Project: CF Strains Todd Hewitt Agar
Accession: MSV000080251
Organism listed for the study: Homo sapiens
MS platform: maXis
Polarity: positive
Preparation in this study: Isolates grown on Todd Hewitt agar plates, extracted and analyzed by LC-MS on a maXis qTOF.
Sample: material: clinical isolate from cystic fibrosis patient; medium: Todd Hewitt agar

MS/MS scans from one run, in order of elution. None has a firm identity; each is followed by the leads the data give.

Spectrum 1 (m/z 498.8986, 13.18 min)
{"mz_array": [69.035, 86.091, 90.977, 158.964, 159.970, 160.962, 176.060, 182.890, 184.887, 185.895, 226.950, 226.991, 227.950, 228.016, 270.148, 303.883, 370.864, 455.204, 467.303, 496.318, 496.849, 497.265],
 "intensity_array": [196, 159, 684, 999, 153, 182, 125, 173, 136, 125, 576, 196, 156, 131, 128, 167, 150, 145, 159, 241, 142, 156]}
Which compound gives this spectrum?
Reads as inorganic or metal-containing ion. A better scan would help confirm this. Confidence 0.77.

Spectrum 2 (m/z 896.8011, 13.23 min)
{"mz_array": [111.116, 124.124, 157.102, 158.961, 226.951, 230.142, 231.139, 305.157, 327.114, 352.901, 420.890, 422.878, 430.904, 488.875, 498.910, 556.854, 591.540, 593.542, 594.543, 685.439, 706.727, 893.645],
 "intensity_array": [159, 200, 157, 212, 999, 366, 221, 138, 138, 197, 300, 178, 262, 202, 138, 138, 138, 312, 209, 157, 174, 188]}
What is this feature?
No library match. Formula: undetermined. Small ions: 157.102 C12H13+, 111.116 C8H15+.

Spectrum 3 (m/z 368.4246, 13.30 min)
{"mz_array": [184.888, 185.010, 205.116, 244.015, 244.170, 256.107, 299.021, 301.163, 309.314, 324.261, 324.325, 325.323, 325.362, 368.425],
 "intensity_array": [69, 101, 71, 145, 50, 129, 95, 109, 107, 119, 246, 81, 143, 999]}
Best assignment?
Ion formula probably C25H54N+. A better scan would help confirm this. Some main peaks are unassigned, so the spectrum may be mixed.
